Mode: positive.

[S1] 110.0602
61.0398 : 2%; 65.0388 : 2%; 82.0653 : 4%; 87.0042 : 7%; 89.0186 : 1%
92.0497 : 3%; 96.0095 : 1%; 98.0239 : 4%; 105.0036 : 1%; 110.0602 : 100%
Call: Ion formula C6H8NO+; adduct and structure open. Collision energy 15.

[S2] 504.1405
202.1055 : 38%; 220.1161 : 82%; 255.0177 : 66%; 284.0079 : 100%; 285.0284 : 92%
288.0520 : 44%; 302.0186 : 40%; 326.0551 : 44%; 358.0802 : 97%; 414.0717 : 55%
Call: Unknown. Collision energy 30.

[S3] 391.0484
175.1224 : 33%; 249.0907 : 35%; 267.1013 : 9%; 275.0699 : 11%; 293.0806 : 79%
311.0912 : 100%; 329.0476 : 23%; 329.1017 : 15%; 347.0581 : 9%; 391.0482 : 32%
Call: Neutral losses: SO3 to 311.0912. Ranked ion formulas (unconfirmed): C18H15O8S+ (51% of fragment height). Collision energy 25.

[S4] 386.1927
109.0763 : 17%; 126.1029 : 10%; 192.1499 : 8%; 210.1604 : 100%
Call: Neutral losses: C6H8O6 to 210.1604. Ranked ion formulas (unconfirmed): C17H28N3O7+ (82% of fragment height). Top candidate: [M+H]+ of C17H27N3O7. Assuming C17H28N3O7+: fragments: 210.1604 C11H20N3O+, 192.1499 C11H18N3+, 126.1029 C6H12N3+, 109.0763 C6H9N2+. Collision energy 30.

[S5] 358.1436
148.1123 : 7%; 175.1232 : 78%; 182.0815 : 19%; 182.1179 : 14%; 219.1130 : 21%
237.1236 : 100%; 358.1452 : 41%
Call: Ranked ion formulas (unconfirmed): C15H24N3O5S+ (100% of fragment height). Top candidate: [M+H]+ of C15H23N3O5S. Assuming C15H24N3O5S+: fragment formulas: 237.1236 C12H17N2O3+, 219.1130 C12H15N2O2+, 182.1179 C10H16NO2+, 182.0815 C9H12NO3+, 175.1232 C11H15N2+, 148.1123 C10H14N+. Collision energy 15.

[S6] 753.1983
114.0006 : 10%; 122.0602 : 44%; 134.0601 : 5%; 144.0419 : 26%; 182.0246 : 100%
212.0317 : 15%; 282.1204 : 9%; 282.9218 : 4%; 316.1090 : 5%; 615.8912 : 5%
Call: [M+Na]+ of C32H38N6O10S2; probably CC1(C)SC(C(NC(=O)C(N)c2ccc(O)cc2)C(=O)NC(C(=O)NC2C(=O)N3C2SC(C)(C)C3C(=O)O)c2ccc(O)cc2)NC1C(=O)O or a near isomer. Likely class: Peptidomimetics. Collision energy 50.
Ranked candidates for C32H38N6O10S2 [M+Na]+: CC1(C)SC(C(NC(=O)C(N)c2ccc(O)cc2)C(=O)NC(C(=O)NC2C(=O)N3C2SC(C)(C)C3C(=O)O)c2ccc(O)cc2)NC1C(=O)O (72%); not listed (28%)
Annotated peaks: 114.0006 C4H4NOS+; 122.0602 C7H8NO+; 134.0601 C8H8NO+; 144.0419 C7H7NNaO+

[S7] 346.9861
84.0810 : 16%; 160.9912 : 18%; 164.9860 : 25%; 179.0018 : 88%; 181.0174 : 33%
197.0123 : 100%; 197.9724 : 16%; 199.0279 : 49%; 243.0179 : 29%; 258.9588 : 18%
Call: Reads as metal adduct ion. Collision energy 50.

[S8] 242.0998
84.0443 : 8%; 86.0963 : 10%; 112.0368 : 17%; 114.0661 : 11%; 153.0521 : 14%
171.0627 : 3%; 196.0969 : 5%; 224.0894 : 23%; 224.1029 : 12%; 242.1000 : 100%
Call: Tentatively pantothenic acid, CC(C)(CO)C(O)C(=O)NCCC(=O)O (C9H17NO5, [M+Na]+). Collision energy 30.
Ranked candidates for C9H17NO5 [M+Na]+: pantothenic acid, CC(C)(CO)C(O)C(=O)NCCC(=O)O (56%); not listed (44%)
Annotated peaks: 84.0443 C4H6NO+ (loss of C5H11NaO4); 86.0963 C5H12N+ (loss of C4H5NaO5); 112.0368 C3H7NNaO2+ (loss of C6H10O3); 153.0521 C6H10NaO3+ (loss of C3H7NO2); 171.0627 C6H12NaO4+ (loss of C3H5NO); 224.0894 C9H15NNaO4+ (loss of H2O); 242.1000 C9H17NNaO5+ precursor

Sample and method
Species named by the depositors: Homo sapiens
Dataset: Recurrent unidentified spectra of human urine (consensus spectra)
